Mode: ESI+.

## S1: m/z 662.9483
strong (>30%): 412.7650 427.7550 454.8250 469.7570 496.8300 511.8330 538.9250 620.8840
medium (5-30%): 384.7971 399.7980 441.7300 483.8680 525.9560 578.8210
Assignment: Likely inorganic or metal-containing ion. RT 45.2 min.

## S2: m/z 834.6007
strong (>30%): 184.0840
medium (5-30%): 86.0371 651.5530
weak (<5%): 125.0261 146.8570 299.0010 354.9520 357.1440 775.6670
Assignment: Best ion formula, uncertain: C48H85NO8P+. Some main peaks are unassigned, so the spectrum may be mixed. RT 45.2 min.

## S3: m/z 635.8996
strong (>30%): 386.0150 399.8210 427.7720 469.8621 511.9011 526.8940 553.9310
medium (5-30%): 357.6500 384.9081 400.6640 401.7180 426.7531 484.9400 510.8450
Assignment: Likely inorganic or metal-containing ion. RT 45.2 min.

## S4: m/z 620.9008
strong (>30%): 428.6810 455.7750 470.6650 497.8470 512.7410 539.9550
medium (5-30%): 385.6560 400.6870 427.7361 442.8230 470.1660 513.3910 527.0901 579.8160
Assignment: Likely inorganic or metal-containing ion. RT 45.2 min.

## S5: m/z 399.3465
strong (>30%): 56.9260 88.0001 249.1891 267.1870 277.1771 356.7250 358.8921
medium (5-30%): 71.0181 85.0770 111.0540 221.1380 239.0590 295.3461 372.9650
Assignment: Best ion formula, uncertain: C24H47O4+. A better scan would help confirm this. Some main peaks are unassigned, so the spectrum may be mixed. RT 45.2 min.

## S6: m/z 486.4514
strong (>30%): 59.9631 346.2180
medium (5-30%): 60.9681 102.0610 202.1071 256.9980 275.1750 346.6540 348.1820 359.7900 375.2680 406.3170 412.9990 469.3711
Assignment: Best ion formula, uncertain: C29H60NO4+. Some main peaks are unassigned, so the spectrum may be mixed. RT 45.2 min.

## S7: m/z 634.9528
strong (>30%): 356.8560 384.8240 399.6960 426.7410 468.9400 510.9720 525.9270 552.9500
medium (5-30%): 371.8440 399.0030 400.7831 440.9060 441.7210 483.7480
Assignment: Likely inorganic or metal-containing ion. RT 45.2 min.

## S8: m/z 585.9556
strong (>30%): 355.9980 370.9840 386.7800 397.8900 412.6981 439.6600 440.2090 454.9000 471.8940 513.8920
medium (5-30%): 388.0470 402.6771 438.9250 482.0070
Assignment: Likely inorganic or metal-containing ion. RT 45.2 min.

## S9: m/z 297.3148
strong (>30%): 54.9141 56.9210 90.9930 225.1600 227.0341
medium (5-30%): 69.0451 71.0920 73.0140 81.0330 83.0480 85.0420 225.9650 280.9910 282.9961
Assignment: No annotation. RT 45.2 min.

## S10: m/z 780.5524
strong (>30%): 146.8450 184.1330 [C10H18NO2+] 597.5471 721.5190
medium (5-30%): 86.0740 575.5330
weak (<5%): 71.0931 81.0861 102.1420 598.1530
Assignment: Ion C42H80NNaO8P+, likely [M+Na]+ of C42H80NO8P; structure open. Likely class: Glycerophospholipids. A better scan would help confirm this. RT 45.2 min.

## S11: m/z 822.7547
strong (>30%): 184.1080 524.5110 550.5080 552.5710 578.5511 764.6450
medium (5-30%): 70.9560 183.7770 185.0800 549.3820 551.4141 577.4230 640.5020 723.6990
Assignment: Best ion formula, uncertain: C51H100NO6+. RT 45.2 min.

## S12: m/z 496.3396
strong (>30%): 104.0460 184.0370 [C4H11NO5P+]
medium (5-30%): 86.0390 440.1841 478.3760
weak (<5%): 89.0481 133.0940 257.9571 383.2150 384.0800 384.4091
Assignment: Best ion formula, uncertain: C24H51NO7P+. RT 45.2 min.

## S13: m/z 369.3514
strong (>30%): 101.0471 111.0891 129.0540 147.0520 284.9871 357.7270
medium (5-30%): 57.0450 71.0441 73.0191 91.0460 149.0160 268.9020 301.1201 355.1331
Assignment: Best ion formula, uncertain: C27H45+. Possibly formed in the source. Some main peaks are unassigned, so the spectrum may be mixed. RT 45.2 min.

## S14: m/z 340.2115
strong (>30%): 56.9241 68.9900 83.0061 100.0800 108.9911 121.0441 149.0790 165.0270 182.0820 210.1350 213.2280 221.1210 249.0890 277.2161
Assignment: Best ion formula, uncertain: C18H30NO5+. RT 45.2 min.

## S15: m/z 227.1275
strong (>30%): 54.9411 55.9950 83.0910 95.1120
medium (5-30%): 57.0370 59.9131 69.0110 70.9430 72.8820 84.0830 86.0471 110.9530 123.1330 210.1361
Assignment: Best ion formula, uncertain: C12H19O4+. A better scan would help confirm this. Some main peaks are unassigned, so the spectrum may be mixed. RT 45.2 min.

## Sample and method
Organism: Homo sapiens
Instrument: Orbitrap Eclipse
Preparation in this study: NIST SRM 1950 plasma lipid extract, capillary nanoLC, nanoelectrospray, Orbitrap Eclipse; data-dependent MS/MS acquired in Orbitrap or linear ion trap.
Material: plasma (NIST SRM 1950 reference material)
Method: MS/MS in quadrupole linear ion trap
Data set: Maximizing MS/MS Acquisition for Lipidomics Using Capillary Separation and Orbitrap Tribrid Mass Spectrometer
